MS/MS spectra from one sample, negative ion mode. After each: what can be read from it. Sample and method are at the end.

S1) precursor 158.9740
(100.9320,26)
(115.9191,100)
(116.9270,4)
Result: Reads as inorganic or metal-containing ion. Observed at 9.0 min. Energy setting: 30.

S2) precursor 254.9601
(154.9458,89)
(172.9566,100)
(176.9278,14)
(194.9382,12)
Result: Reads as inorganic or metal-containing ion. The spectrum may be mixed. Observed at 8.9 min. Energy setting: 30.

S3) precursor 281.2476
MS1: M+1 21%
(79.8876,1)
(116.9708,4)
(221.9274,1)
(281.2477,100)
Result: Ion formula probably C18H33O2-. Observed at 9.0 min. Energy setting: 30.

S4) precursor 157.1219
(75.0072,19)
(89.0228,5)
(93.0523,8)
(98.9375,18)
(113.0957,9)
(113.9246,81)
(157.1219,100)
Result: Formula: undetermined. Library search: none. The spectrum may be mixed. Observed at 9.0 min. Energy setting: 30.

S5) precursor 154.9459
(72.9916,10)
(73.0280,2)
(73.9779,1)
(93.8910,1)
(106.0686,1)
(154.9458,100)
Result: Formula: undetermined. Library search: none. Observed at 9.0 min. Energy setting: 30.

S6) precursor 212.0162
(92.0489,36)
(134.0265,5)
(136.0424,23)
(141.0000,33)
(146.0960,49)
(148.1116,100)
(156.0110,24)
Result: Formula: undetermined. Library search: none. The spectrum may be mixed. Observed at 9.0 min. Energy setting: 30.

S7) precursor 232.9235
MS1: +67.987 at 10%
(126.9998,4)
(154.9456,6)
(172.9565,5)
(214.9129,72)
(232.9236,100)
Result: Reads as inorganic or metal-containing ion. Observed at 9.0 min. Energy setting: 30.

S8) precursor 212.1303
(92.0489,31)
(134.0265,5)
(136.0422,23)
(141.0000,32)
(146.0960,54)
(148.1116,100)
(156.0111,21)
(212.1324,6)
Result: Formula: undetermined. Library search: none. The spectrum may be mixed. Observed at 9.0 min. Energy setting: 30.

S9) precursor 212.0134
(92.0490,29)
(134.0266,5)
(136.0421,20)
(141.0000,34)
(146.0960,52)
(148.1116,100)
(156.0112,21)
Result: Formula: undetermined. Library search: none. The spectrum may be mixed. Observed at 9.0 min. Energy setting: 30.

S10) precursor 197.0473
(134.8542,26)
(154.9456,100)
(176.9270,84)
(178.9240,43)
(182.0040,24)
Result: Reads as inorganic or metal-containing ion. Observed at 9.0 min. Energy setting: 30.

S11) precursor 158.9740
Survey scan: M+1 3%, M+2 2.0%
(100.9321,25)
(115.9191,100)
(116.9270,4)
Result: Reads as inorganic or metal-containing ion. Observed at 9.0 min. Energy setting: 30.

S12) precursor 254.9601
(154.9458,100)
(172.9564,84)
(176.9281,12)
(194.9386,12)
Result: Reads as inorganic or metal-containing ion. The spectrum may be mixed. Observed at 9.0 min. Energy setting: 30.

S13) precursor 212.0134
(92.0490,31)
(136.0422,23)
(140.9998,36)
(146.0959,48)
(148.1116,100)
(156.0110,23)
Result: Formula: undetermined. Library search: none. The spectrum may be mixed. Observed at 8.9 min. Energy setting: 30.

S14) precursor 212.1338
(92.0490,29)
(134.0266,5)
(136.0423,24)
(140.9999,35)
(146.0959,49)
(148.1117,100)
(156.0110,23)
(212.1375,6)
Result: Formula: undetermined. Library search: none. The spectrum may be mixed. Observed at 9.0 min. Energy setting: 30.

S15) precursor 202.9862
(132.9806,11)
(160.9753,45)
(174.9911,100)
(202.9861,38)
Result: Precursor loses CO to 174.9911, C2H2O to 160.9753. Ranked ion formulas (unconfirmed): C3H9O6P2- (score 0.27, explains 76%). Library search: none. Observed at 9.0 min. Energy setting: 30.

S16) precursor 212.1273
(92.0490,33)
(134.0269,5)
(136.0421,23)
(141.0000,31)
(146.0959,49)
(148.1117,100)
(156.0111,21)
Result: Precursor loses CH2O2 + H2O to 148.1117. Ranked ion formulas (unconfirmed): C11H18NO3- (score 0.36, explains 57%). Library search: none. The spectrum may be mixed. Observed at 9.0 min. Energy setting: 30.

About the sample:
Species: Homo sapiens
Mass spectrometer: Thermo Q Exactive Plus Orbitrap
Run details: time: time point 14; material: jejunum lumen supernatant; method: CSH, negative mode; factor: Time point 14
Study: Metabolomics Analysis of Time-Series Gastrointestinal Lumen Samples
